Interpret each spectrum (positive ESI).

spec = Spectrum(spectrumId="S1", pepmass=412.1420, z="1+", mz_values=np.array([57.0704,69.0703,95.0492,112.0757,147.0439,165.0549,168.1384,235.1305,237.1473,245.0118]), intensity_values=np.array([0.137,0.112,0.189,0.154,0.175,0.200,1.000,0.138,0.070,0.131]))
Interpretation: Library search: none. Formula candidates: C22H23ClN3O3+ 0.10. By mass alone: 168.1384 C10H18NO+, 112.0757 C6H10NO+, 95.0492 C6H7O+, 69.0703 C5H9+, 57.0704 C4H9+. Eluted at 3.8 min.

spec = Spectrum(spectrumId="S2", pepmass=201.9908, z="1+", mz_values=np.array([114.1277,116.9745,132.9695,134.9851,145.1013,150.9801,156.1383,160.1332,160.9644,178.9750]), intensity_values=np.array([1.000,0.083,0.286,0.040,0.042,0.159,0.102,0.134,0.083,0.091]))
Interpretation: Likely inorganic or metal-containing ion. Eluted at 3.8 min.

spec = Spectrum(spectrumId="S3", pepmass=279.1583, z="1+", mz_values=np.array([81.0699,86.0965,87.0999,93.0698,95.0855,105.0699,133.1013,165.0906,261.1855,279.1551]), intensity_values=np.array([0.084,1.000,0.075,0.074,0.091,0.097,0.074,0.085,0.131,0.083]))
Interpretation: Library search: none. Formula candidates: C10H24N4O3P+ 0.23. By mass alone: 133.1013 C10H13+, 105.0699 C8H9+, 95.0855 C7H11+, 93.0698 C7H9+, 86.0965 C5H12N+, 81.0699 C6H9+. Often a marker: 86.0965 (leucine or isoleucine immonium); isomers are possible. Eluted at 3.8 min.

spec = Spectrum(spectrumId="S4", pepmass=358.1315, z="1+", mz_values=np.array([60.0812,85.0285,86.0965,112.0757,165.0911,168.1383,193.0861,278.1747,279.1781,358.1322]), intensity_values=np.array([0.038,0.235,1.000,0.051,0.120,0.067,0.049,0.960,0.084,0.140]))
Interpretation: Tentatively Desmethyltetrahydropiperine sulfate, O=C(CCCCc1ccc(O)c(OS(=O)(=O)O)c1)N1CCCCC1 or a related isomer (C16H23NO6S, [M+H]+). Eluted at 3.8 min.
Peak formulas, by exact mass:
- m/z 85.0285 C4H5O2+
- m/z 86.0965 C5H12N+
- m/z 112.0757 C6H10NO+
- m/z 165.0911 C10H13O2+
- m/z 168.1383 C10H18NO+
- m/z 193.0861 C11H13O3+
- m/z 278.1747 C16H24NO3+ loss of SO3
- m/z 358.1322 C16H24NO6S+ precursor
Chance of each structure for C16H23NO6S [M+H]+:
- Desmethyltetrahydropiperine sulfate, O=C(CCCCc1ccc(O)c(OS(=O)(=O)O)c1)N1CCCCC1 (0.42)
- O=C(CCCCc1ccc(OS(=O)(=O)O)c(O)c1)N1CCCCC1 (in silico) (0.04)
- none of these (0.54)

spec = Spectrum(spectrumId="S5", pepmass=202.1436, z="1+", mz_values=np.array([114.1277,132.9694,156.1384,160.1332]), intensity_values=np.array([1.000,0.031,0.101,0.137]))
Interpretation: [M+H]+ of C10H19NO3, probably N-Acetylaminooctanoic acid, CCCCCCC(NC(C)=O)C(=O)O. Likely class: Carboxylic acids and derivatives. Eluted at 3.8 min.
Peak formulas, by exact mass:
- m/z 114.1277 C7H16N+ loss of C3H4O3
- m/z 156.1384 C9H18NO+ loss of CH2O2
- m/z 160.1332 C8H18NO2+ loss of C2H2O
Chance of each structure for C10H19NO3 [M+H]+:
- N-Acetylaminooctanoic acid, CCCCCCC(NC(C)=O)C(=O)O (0.73)
- none of these (0.27)

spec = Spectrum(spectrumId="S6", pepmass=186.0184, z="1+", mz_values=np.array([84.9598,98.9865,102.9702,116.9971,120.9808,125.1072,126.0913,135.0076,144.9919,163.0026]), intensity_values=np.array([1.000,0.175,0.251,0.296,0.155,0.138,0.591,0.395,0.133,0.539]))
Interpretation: Tentative composition C5H9NNaO3S+. Another ion of the same compound would help confirm this. Eluted at 3.8 min.

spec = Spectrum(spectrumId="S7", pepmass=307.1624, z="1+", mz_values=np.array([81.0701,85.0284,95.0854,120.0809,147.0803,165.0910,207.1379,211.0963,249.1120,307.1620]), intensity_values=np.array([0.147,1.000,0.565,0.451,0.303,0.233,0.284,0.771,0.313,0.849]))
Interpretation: Likely formula C14H24N2O4 ([M+Na]+, ion C14H24N2NaO4+). Likely class: Carboxylic acids and derivatives. A better scan would help confirm this. Eluted at 3.8 min.
Peak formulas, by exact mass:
- m/z 81.0701 C6H9+
- m/z 85.0284 C4H5O2+
- m/z 95.0854 C7H11+
- m/z 120.0809 C8H10N+
- m/z 147.0803 C10H11O+
- m/z 165.0910 C10H13O2+
- m/z 207.1379 C13H19O2+
- m/z 211.0963 C11H15O4+ loss of C3H9N2Na
- m/z 307.1620 C14H24N2NaO4+ precursor

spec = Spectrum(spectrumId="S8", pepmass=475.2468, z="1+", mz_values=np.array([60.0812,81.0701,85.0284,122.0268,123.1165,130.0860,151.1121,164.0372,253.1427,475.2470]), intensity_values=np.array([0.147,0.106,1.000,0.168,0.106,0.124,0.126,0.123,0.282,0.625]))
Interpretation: Likely formula C22H38N2O7S ([M+H]+, ion C22H39N2O7S+). Eluted at 3.8 min.
Peak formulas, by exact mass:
- m/z 60.0812 C3H10N+
- m/z 81.0701 C6H9+
- m/z 85.0284 C4H5O2+
- m/z 122.0268 C3H8NO2S+
- m/z 123.1165 C9H15+
- m/z 130.0860 C6H12NO2+
- m/z 151.1121 C10H15O+
- m/z 164.0372 C5H10NO3S+
- m/z 253.1427 C14H21O4+
- m/z 475.2470 C22H39N2O7S+ precursor
Chance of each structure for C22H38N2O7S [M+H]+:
- CCCCCC=CC(CC(=O)OC(CC(=O)[O-])C[N+](C)(C)C)SCC(NC(C)=O)C(=O)O (in silico) (0.15)
- none of these (0.85)

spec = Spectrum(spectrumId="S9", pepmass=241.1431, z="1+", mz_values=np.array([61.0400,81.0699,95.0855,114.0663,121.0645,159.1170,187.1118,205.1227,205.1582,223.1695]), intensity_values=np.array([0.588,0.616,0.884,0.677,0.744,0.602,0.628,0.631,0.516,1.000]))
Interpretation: Likely formula C13H20O4 ([M+H]+, ion C13H21O4+). Eluted at 3.8 min.
Peak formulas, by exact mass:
- m/z 81.0699 C6H9+
- m/z 95.0855 C7H11+
- m/z 121.0645 C8H9O+
- m/z 159.1170 C12H15+ loss of CH6O4
- m/z 187.1118 C13H15O+ loss of 3 H2O
- m/z 205.1227 C13H17O2+ loss of 2 H2O

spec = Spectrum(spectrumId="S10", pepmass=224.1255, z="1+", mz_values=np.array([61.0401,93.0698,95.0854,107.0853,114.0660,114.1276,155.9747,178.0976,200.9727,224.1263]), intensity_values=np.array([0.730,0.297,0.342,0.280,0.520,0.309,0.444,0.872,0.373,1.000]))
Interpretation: Composition C10H19NNaO3+; not identified further. Another ion of the same compound would help confirm this. Eluted at 3.8 min.

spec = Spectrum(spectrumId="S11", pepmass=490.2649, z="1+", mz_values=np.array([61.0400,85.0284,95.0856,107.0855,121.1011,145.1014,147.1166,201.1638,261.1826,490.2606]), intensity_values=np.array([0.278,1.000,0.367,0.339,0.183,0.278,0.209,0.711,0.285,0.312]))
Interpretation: Tentative composition C23H40NO10+. A better scan would help confirm this. Eluted at 3.8 min.
Peak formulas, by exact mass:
- m/z 85.0284 C4H5O2+
- m/z 95.0856 C7H11+
- m/z 107.0855 C8H11+
- m/z 121.1011 C9H13+
- m/z 145.1014 C11H13+
- m/z 147.1166 C11H15+
- m/z 201.1638 C15H21+
- m/z 490.2606 C23H40NO10+ precursor

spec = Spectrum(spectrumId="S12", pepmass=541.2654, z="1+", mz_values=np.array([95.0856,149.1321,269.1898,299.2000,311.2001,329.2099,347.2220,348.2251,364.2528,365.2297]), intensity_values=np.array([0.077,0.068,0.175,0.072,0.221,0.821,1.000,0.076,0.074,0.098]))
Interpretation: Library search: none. Formula: undetermined. By mass alone: 149.1321 C11H17+, 95.0856 C7H11+. Eluted at 3.9 min.

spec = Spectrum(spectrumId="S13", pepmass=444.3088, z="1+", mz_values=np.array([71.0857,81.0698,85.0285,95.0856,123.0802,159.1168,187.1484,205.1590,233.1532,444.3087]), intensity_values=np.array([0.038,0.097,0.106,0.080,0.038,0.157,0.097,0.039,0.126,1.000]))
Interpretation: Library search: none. Formula candidates: C27H42NO4+ 0.41. By mass alone: 159.1168 C12H15+, 123.0802 C8H11O+, 95.0856 C7H11+, 85.0285 C4H5O2+, 81.0698 C6H9+, 71.0857 C5H11+. Eluted at 3.9 min.

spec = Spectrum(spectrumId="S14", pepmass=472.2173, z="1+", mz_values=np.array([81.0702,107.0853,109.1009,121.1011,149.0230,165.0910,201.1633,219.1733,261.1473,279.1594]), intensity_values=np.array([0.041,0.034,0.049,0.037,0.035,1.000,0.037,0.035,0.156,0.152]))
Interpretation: Likely alpha-CEHC glucuronide, Cc1c(C)c2c(c(C)c1OC1OC(C(=O)O)C(O)C(O)C1O)CCC(C)(CCC(=O)O)O2 or a close isomer (C22H30O10, [M+NH4]+). Likely class: Organooxygen compounds. Eluted at 3.9 min.
Peak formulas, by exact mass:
- m/z 81.0702 C6H9+
- m/z 109.1009 C8H13+
- m/z 165.0910 C10H13O2+
- m/z 261.1473 C16H21O3+
- m/z 279.1594 C16H23O4+
Chance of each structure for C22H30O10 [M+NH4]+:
- alpha-CEHC glucuronide, Cc1c(C)c2c(c(C)c1OC1OC(C(=O)O)C(O)C(O)C1O)CCC(C)(CCC(=O)O)O2 (0.35)
- none of these (0.65)

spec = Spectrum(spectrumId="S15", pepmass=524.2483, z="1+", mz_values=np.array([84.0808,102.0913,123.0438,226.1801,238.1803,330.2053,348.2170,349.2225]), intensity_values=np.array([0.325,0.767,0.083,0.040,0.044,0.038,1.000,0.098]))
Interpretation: Likely formula C26H37NO10 ([M+H]+, ion C26H38NO10+). Eluted at 3.9 min.
Peak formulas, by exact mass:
- m/z 84.0808 C5H10N+
- m/z 102.0913 C5H12NO+
- m/z 123.0438 C7H7O2+
- m/z 238.1803 C14H24NO2+
- m/z 348.2170 C20H30NO4+

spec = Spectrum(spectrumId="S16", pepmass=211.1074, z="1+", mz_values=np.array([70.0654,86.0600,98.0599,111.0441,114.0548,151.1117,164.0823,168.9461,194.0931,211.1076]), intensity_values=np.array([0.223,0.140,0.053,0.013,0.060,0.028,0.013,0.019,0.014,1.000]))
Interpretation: Tentatively Cyclic-Pro-hyp, O=C1C2CC(O)CN2C(=O)C2CCCN12 or a related isomer (C10H14N2O3, [M+H]+). Likely class: Carboxylic acids and derivatives. Eluted at 3.9 min.
Peak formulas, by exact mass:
- m/z 70.0654 C4H8N+
- m/z 86.0600 C4H8NO+
- m/z 98.0599 C5H8NO+
- m/z 111.0441 C6H7O2+
- m/z 114.0548 C5H8NO2+ loss of C5H7NO
- m/z 211.1076 C10H15N2O3+ precursor
Chance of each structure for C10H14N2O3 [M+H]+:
- Cyclic-Pro-hyp, O=C1C2CC(O)CN2C(=O)C2CCCN12 (0.61)
- none of these (0.39)

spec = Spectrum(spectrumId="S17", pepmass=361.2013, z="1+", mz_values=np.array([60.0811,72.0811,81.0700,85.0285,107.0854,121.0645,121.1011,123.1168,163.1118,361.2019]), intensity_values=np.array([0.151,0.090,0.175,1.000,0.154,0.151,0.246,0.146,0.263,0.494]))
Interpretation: Tentative composition C21H29O5+. This spectrum alone may not be enough to confirm it. Eluted at 3.9 min.
Peak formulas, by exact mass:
- m/z 81.0700 C6H9+
- m/z 85.0285 C4H5O2+
- m/z 107.0854 C8H11+
- m/z 121.0645 C8H9O+
- m/z 121.1011 C9H13+
- m/z 123.1168 C9H15+
- m/z 163.1118 C11H15O+
- m/z 361.2019 C21H29O5+ precursor
Chance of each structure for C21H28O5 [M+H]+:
- Cortisone, CC12CCC(=O)C=C1CCC1C2C(=O)CC2(C)C1CCC2(O)C(=O)CO (0.17)
- aldosterone hemiacetal, CC12CCC(=O)C=C1CCC1C2C2CC3(C(O)O2)C(C(=O)CO)CCC13 (0.04)
- CC12CCC(=O)C=C1CCC1C2C(O)CC2(C)C1CC1OC12C(=O)CO (0.03)
- none of these (0.76)

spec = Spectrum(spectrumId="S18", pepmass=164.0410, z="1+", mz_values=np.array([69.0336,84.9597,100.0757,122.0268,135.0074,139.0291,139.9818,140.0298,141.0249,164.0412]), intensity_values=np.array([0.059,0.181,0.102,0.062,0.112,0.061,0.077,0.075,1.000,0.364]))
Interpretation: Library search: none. Formula: undetermined. Eluted at 3.9 min.

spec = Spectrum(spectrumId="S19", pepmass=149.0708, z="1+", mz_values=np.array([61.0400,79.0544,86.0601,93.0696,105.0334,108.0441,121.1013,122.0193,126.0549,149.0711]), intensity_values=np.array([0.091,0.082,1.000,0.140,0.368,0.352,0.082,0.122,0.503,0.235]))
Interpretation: Tentative composition C8H9N2O+. Eluted at 3.9 min.

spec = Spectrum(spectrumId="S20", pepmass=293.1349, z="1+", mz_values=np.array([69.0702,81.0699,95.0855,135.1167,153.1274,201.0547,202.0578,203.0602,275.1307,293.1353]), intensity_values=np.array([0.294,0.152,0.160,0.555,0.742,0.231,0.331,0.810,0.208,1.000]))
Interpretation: Tentative composition C14H22NaO5+. Another ion of the same compound would help confirm this. Eluted at 3.9 min.
Peak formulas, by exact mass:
- m/z 69.0702 C5H9+
- m/z 81.0699 C6H9+
- m/z 95.0855 C7H11+
- m/z 135.1167 C10H15+
- m/z 153.1274 C10H17O+
- m/z 293.1353 C14H22NaO5+ precursor

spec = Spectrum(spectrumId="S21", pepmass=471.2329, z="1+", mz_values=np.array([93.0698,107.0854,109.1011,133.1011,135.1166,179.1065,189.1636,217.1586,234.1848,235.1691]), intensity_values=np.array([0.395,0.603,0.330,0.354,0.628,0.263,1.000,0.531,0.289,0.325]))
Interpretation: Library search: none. Formula candidates: C22H35N2O9+ 0.63. Assuming C22H35N2O9+: assigned ions: 235.1691 C15H23O2+, 234.1848 C15H24NO+, 217.1586 C15H21O+, 189.1636 C14H21+, 179.1065 C11H15O2+, 135.1166 C10H15+, 133.1011 C10H13+, 109.1011 C8H13+, 107.0854 C8H11+, 93.0698 C7H9+. Eluted at 4.0 min.

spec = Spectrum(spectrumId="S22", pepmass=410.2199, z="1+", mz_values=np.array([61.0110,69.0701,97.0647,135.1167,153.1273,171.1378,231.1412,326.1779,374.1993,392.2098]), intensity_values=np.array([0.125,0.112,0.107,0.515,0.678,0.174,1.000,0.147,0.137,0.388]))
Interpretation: Likely formula C18H35NO7S ([M+H]+, ion C18H36NO7S+). Eluted at 4.0 min.
Peak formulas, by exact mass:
- m/z 61.0110 C2H5S+
- m/z 69.0701 C5H9+
- m/z 97.0647 C6H9O+
- m/z 135.1167 C10H15+
- m/z 153.1273 C10H17O+
- m/z 171.1378 C10H19O2+
- m/z 231.1412 C12H23O2S+
- m/z 326.1779 C17H28NO3S+ loss of CH8O4
- m/z 374.1993 C18H32NO5S+ loss of 2 H2O
- m/z 392.2098 C18H34NO6S+ loss of H2O

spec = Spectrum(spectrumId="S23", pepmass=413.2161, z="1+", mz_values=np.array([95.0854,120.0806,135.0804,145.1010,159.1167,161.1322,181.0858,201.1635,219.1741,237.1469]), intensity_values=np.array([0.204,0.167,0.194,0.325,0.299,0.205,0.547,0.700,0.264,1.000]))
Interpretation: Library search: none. Formula: undetermined. By mass alone: 161.1322 C12H17+, 159.1167 C12H15+, 145.1010 C11H13+, 135.0804 C9H11O+, 120.0806 C8H10N+, 95.0854 C7H11+. Often a marker: 120.0806 (phenylalanine immonium); isomers are possible. Eluted at 4.0 min.

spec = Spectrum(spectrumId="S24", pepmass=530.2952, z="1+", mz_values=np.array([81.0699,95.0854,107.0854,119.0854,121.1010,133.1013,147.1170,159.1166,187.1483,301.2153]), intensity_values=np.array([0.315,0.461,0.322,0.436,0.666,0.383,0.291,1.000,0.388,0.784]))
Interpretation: Tentative composition C26H44NO10+. Eluted at 4.0 min.
Peak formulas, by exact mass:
- m/z 81.0699 C6H9+
- m/z 95.0854 C7H11+
- m/z 107.0854 C8H11+
- m/z 119.0854 C9H11+
- m/z 121.1010 C9H13+
- m/z 133.1013 C10H13+
- m/z 147.1170 C11H15+
- m/z 159.1166 C12H15+
- m/z 187.1483 C14H19+
- m/z 301.2153 C20H29O2+

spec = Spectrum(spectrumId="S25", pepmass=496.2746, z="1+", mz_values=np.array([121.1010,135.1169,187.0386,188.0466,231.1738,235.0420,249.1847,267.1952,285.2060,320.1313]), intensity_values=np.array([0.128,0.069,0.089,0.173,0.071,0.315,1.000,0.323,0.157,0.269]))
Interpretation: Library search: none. Formula: undetermined. By mass alone: 135.1169 C10H15+, 121.1010 C9H13+. Eluted at 4.0 min.

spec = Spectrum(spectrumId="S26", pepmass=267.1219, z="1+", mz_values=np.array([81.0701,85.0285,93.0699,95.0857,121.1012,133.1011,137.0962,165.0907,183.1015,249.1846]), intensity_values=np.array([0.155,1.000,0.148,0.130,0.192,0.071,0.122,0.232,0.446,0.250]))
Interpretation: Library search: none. Formula candidates: C14H19O5+ 0.58. Assuming C14H19O5+: main product ions: 183.1015 C10H15O3+, 165.0907 C10H13O2+, 137.0962 C9H13O+, 133.1011 C10H13+, 121.1012 C9H13+, 95.0857 C7H11+, 93.0699 C7H9+, 85.0285 C4H5O2+, 81.0701 C6H9+. Eluted at 4.0 min.

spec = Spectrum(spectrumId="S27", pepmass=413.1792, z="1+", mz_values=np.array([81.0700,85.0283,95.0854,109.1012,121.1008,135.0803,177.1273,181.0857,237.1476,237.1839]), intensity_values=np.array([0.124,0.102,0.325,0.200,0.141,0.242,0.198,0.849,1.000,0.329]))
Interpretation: Tentative composition C18H30NaO9+. Another ion of the same compound would help confirm this. Eluted at 4.0 min.
Peak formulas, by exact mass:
- m/z 81.0700 C6H9+
- m/z 85.0283 C4H5O2+
- m/z 95.0854 C7H11+
- m/z 109.1012 C8H13+
- m/z 121.1008 C9H13+
- m/z 135.0803 C9H11O+
- m/z 177.1273 C12H17O+
- m/z 181.0857 C10H13O3+
- m/z 237.1476 C14H21O3+
- m/z 237.1839 C15H25O2+

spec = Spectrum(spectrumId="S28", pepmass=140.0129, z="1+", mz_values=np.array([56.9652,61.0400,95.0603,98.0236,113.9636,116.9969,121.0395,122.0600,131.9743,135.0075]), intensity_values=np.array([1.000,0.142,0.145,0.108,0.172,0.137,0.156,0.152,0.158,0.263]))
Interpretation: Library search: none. Formula: undetermined. Eluted at 4.0 min.

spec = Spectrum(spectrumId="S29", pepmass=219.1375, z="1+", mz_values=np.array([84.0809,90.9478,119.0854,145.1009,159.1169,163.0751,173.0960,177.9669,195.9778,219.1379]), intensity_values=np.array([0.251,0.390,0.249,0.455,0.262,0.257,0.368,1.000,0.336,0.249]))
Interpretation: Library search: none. Formula: undetermined. Mass differences fit C2H6O to 173.0960, C4H8 to 163.0751, C2H4O2 to 159.1169. By mass alone: 159.1169 C12H15+, 145.1009 C11H13+, 119.0854 C9H11+, 84.0809 C5H10N+. Often a marker: 84.0809 (lysine or pipecolate immonium); isomers are possible. Eluted at 4.0 min.

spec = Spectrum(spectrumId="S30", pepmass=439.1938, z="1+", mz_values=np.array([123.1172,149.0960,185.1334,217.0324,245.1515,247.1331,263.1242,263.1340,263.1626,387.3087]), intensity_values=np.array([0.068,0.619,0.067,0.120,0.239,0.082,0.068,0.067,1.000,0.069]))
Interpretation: Likely formula C20H32O9 ([M+Na]+, ion C20H32NaO9+). A better scan would help confirm this. Eluted at 4.0 min.
Peak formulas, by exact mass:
- m/z 123.1172 C9H15+
- m/z 149.0960 C10H13O+
- m/z 217.0324 C6H10NaO7+
- m/z 245.1515 C14H22NaO2+
- m/z 247.1331 C15H19O3+
- m/z 263.1242 C13H20NaO4+
- m/z 263.1626 C14H24NaO3+

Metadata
Sample origin: Homo sapiens
Mass spectrometer: Q Exactive
Material: urine
Method: C18 RP-UHPLC, positive mode, Q Exactive
Study: IIN - Seed Urine Data
